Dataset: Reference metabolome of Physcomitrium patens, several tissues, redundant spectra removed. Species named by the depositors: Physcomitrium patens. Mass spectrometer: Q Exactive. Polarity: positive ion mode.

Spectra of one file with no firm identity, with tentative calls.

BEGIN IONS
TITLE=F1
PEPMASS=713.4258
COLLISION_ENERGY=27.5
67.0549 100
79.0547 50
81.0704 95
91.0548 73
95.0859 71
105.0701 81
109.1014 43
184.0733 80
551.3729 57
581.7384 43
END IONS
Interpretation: Mass differences fit C6H10O5 to 551.3729. Low-mass fragments fit 109.1014 C8H13+, 105.0701 C8H9+, 95.0859 C7H11+, 91.0548 C7H7+, 81.0704 C6H9+, 79.0547 C6H7+, 67.0549 C5H7+.

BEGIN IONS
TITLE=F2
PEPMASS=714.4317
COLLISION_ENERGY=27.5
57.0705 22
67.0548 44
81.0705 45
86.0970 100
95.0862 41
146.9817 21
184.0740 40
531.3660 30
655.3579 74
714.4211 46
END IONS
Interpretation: Best ion formula, uncertain: C35H66NNaO10P+.
Peak assignments: 655.3579 C32H57NaO10P+; 146.9817 C2H5NaO4P+; 95.0862 C7H11+; 86.0970 C5H12N+; 81.0705 C6H9+; 67.0548 C5H7+; 57.0705 C4H9+

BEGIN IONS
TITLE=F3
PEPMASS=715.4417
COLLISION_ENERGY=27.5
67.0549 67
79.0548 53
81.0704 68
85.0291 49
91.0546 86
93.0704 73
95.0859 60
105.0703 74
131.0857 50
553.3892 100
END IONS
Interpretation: Mass differences fit C6H10O5 to 553.3892. Low-mass fragments fit 131.0857 C10H11+, 105.0703 C8H9+, 95.0859 C7H11+, 93.0704 C7H9+, 91.0546 C7H7+, 85.0291 C4H5O2+, 81.0704 C6H9+, 79.0548 C6H7+, 67.0549 C5H7+.

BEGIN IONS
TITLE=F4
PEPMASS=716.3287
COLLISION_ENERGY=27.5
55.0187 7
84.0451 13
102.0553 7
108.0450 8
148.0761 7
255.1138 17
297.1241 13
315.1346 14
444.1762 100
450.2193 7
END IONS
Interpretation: Low-mass fragments fit 108.0450 C6H6NO+, 102.0553 C4H8NO2+.

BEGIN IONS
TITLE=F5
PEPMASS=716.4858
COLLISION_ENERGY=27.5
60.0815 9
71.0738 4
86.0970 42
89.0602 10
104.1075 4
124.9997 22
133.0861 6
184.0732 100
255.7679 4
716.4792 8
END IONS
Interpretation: Candidate ion formulas, none certain: C38H71NO9P+ (65% of fragment height). The first would be C38H70NO9P as [M+H]+. Assuming C38H71NO9P+: peaks explained: 184.0732 C5H15NO4P+, 124.9997 C2H6O4P+, 104.1075 C5H14NO+, 86.0970 C5H12N+, 60.0815 C3H10N+.

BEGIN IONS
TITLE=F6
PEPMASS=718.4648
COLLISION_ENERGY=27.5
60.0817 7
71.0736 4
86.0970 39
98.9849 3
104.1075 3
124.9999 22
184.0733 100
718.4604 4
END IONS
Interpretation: Candidate ion formulas, none certain: C37H69NO10P+ (77% of fragment height). The first would be C37H68NO10P as [M+H]+. Assuming C37H69NO10P+: fragment formulas: 184.0733 C5H15NO4P+, 124.9999 C2H6O4P+, 86.0970 C5H12N+, 60.0817 C3H10N+.

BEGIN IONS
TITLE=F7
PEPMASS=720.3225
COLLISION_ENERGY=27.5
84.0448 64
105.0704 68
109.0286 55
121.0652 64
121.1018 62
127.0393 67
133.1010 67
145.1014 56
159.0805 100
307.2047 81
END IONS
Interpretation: Best ion formula, uncertain: C36H50NO14+. Confidence 0.57.
Peak assignments: 159.0805 C11H11O+; 145.1014 C11H13+; 133.1010 C10H13+; 127.0393 C6H7O3+; 121.1018 C9H13+; 121.0652 C8H9O+; 109.0286 C6H5O2+; 105.0704 C8H9+

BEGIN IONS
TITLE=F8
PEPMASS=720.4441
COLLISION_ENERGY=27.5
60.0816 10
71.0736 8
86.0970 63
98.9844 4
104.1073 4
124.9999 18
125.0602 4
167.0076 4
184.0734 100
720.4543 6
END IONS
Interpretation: Likely the lipid PC 28:3;O3 (C36H66NO11P, [M+H]+). Confidence 0.73.
Peak assignments: 720.4543 C36H67NO11P+ (precursor); 184.0734 C5H15NO4P+; 124.9999 C2H6O4P+; 104.1073 C5H14NO+; 86.0970 C5H12N+; 60.0816 C3H10N+

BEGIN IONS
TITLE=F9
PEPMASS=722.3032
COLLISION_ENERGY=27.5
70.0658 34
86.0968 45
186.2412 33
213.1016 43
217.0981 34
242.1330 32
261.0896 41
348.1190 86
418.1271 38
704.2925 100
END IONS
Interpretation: Low-mass fragments fit 86.0968 C5H12N+, 70.0658 C4H8N+.

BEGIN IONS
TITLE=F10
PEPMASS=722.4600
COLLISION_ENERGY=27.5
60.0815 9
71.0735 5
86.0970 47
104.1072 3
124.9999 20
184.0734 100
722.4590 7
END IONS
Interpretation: Likely the lipid PC 28:2;O3 (C36H68NO11P, [M+H]+). Confidence 0.70.
Peak assignments: 722.4590 C36H69NO11P+ (precursor); 184.0734 C5H15NO4P+; 124.9999 C2H6O4P+; 86.0970 C5H12N+; 60.0815 C3H10N+

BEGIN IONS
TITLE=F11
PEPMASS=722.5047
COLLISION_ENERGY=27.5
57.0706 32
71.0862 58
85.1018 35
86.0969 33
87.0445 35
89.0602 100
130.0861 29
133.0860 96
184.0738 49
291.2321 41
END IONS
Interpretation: Low-mass fragments fit 133.0860 C6H13O3+, 130.0861 C6H12NO2+, 89.0602 C4H9O2+, 87.0445 C4H7O2+, 86.0969 C5H12N+, 85.1018 C6H13+.

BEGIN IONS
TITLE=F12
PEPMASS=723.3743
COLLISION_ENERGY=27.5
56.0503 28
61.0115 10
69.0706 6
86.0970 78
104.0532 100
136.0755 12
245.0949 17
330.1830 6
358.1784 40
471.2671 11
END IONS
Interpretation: Low-mass fragments fit 136.0755 C8H10NO+, 86.0970 C5H12N+.

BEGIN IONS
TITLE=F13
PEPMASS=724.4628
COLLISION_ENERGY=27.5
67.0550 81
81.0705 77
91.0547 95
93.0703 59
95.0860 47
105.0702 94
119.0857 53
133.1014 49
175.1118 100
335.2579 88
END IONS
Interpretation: Candidate ion formulas, none certain: C39H66NO11+ (84% of fragment height). Assuming C39H66NO11+: assigned ions: 335.2579 C21H35O3+, 175.1118 C12H15O+, 133.1014 C10H13+, 119.0857 C9H11+, 105.0702 C8H9+, 95.0860 C7H11+, 93.0703 C7H9+, 91.0547 C7H7+, 81.0705 C6H9+, 67.0550 C5H7+.

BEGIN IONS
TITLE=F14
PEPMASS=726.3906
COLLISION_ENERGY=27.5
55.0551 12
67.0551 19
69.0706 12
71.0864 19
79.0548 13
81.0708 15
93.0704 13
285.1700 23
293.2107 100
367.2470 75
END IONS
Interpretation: Low-mass fragments fit 93.0704 C7H9+, 79.0548 C6H7+.

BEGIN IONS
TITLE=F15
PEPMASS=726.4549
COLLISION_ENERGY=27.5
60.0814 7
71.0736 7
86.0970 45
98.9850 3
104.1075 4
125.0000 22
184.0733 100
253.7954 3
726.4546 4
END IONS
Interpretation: Low-mass fragments fit 86.0970 C5H12N+, 60.0814 C3H10N+.

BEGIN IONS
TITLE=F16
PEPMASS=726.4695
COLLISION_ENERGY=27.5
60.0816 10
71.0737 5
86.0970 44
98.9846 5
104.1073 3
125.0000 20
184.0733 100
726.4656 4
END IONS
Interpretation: Candidate ion formulas, none certain: C39H69NO9P+ (65% of fragment height). The first would be C39H68NO9P as [M+H]+. Assuming C39H69NO9P+: assigned ions: 184.0733 C5H15NO4P+, 125.0000 C2H6O4P+, 98.9846 H4O4P+, 86.0970 C5H12N+, 60.0816 C3H10N+.

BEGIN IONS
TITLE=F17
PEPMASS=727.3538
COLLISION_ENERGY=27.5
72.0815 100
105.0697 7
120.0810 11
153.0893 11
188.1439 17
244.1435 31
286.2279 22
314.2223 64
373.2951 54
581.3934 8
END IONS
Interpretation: Low-mass fragments fit 120.0810 C8H10N+, 105.0697 C8H9+.

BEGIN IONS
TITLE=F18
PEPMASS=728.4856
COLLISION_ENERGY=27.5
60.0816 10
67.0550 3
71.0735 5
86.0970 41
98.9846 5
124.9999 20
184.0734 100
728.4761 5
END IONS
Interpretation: Low-mass fragments fit 86.0970 C5H12N+. Candidate ion formulas, none certain: C39H71NO9P+ (82% of fragment height).

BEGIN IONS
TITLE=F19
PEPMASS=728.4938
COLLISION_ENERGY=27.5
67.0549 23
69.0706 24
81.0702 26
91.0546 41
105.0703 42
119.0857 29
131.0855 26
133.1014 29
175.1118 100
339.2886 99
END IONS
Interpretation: Low-mass fragments fit 133.1014 C10H13+, 131.0855 C10H11+, 119.0857 C9H11+, 105.0703 C8H9+, 91.0546 C7H7+, 81.0702 C6H9+, 67.0549 C5H7+.

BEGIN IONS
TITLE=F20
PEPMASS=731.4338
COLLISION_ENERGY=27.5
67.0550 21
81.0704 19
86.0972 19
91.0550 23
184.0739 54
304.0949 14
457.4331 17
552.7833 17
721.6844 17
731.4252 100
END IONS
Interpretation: Low-mass fragments fit 81.0704 C6H9+.

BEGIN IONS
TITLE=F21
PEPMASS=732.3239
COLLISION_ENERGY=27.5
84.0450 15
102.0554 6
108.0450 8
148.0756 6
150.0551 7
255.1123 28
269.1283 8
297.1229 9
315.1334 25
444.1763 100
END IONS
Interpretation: Low-mass fragments fit 148.0756 C9H10NO+, 108.0450 C6H6NO+, 102.0554 C4H8NO2+, 84.0450 C4H6NO+.

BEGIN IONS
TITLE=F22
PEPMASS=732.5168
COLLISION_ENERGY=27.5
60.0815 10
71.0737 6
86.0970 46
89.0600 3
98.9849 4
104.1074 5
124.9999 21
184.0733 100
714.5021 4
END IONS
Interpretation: Likely the lipid PS 33:0 (C39H76NO10P, [M+H-H2O]+). Confidence 0.77.
Peak assignments: 184.0733 C5H15NO4P+; 124.9999 C2H6O4P+; 104.1074 C5H14NO+; 98.9849 H4O4P+; 86.0970 C5H12N+; 60.0815 C3H10N+

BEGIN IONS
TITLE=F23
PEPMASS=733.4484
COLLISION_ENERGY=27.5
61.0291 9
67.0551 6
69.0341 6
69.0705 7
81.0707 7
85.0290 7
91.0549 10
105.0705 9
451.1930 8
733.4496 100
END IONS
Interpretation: Low-mass fragments fit 105.0705 C8H9+, 91.0549 C7H7+, 85.0290 C4H5O2+, 69.0705 C5H9+, 69.0341 C4H5O+.

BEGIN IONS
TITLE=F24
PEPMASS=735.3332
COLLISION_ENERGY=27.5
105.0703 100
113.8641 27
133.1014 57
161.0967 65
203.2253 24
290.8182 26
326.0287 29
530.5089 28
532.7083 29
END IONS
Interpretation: Low-mass fragments fit 133.1014 C10H13+, 105.0703 C8H9+.

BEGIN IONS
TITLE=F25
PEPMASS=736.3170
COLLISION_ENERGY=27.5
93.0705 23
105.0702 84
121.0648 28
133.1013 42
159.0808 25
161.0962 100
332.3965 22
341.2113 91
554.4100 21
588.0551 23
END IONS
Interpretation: Candidate ion formulas, none certain: C36H50NO15+ (73% of fragment height). Assuming C36H50NO15+: peaks explained: 341.2113 C22H29O3+, 161.0962 C11H13O+, 159.0808 C11H11O+, 133.1013 C10H13+, 121.0648 C8H9O+, 105.0702 C8H9+, 93.0705 C7H9+.

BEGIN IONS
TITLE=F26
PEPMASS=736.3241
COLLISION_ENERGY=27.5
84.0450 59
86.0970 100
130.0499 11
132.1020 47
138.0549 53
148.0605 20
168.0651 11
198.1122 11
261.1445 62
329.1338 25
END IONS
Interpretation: Low-mass fragments fit 138.0549 C7H8NO2+, 132.1020 C6H14NO2+, 130.0499 C5H8NO3+, 86.0970 C5H12N+, 84.0450 C4H6NO+.

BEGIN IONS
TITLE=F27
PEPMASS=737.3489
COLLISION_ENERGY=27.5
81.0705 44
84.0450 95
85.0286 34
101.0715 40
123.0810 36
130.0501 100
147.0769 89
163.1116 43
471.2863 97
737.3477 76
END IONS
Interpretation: Low-mass fragments fit 163.1116 C11H15O+, 147.0769 C5H11N2O3+, 130.0501 C5H8NO3+, 123.0810 C8H11O+, 101.0715 C4H9N2O+, 85.0286 C4H5O2+, 84.0450 C4H6NO+, 81.0705 C6H9+. Candidate ion formulas, none certain: C36H53N2O14+ (70% of fragment height).

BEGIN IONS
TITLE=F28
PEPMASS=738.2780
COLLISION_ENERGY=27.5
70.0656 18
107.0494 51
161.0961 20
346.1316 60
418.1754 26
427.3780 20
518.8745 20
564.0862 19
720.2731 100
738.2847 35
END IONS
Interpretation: Low-mass fragments fit 107.0494 C7H7O+, 70.0656 C4H8N+.

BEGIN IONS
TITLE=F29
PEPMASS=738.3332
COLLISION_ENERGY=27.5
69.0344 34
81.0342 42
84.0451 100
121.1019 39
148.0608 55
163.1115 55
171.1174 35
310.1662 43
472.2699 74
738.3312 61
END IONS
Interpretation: Best ion formula, uncertain: C36H52NO15+. Confidence 0.57.
Peak assignments: 738.3312 C36H52NO15+ (precursor); 472.2699 C27H38NO6+; 310.1662 C16H24NO5+; 171.1174 C13H15+; 163.1115 C11H15O+; 148.0608 C5H10NO4+; 121.1019 C9H13+; 84.0451 C4H6NO+; 81.0342 C5H5O+; 69.0344 C4H5O+

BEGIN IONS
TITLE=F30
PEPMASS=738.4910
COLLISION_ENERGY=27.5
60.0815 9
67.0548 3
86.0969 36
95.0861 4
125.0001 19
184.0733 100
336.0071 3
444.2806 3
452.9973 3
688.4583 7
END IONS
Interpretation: Low-mass fragments fit 86.0969 C5H12N+. Candidate ion formulas, none certain: C37H73NO11P+ (81% of fragment height); C42H69NNaO8+ (77% of fragment height).

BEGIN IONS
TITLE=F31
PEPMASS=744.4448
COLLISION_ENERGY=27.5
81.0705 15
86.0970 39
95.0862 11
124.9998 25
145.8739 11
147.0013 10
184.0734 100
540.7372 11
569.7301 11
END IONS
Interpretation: Low-mass fragments fit 95.0862 C7H11+, 86.0970 C5H12N+, 81.0705 C6H9+. Candidate ion formulas, none certain: C43H63NNaO8+ (69% of fragment height).

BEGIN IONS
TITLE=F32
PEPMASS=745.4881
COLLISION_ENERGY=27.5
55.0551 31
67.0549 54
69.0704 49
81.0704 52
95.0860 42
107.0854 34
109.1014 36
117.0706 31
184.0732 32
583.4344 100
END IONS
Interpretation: Low-mass fragments fit 117.0706 C9H9+, 109.1014 C8H13+, 107.0854 C8H11+, 95.0860 C7H11+, 81.0704 C6H9+, 69.0704 C5H9+.

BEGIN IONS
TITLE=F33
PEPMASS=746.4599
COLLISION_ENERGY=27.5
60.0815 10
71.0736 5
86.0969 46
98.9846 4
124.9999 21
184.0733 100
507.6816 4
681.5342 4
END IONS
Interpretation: A weak lead: PC 30:4;O3, C38H68NO11P, [M+H]+. Confidence 0.55.
Peak assignments: 184.0733 C5H15NO4P+; 124.9999 C2H6O4P+; 98.9846 H4O4P+; 86.0969 C5H12N+; 60.0815 C3H10N+

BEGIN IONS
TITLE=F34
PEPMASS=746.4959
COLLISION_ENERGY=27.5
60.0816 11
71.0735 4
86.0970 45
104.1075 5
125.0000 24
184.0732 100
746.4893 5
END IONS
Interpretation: Candidate ion formulas, none certain: C39H73NO10P+ (69% of fragment height). The first would be C39H72NO10P as [M+H]+. Assuming C39H73NO10P+: fragment formulas: 184.0732 C5H15NO4P+, 125.0000 C2H6O4P+, 104.1075 C5H14NO+, 86.0970 C5H12N+, 60.0816 C3H10N+.
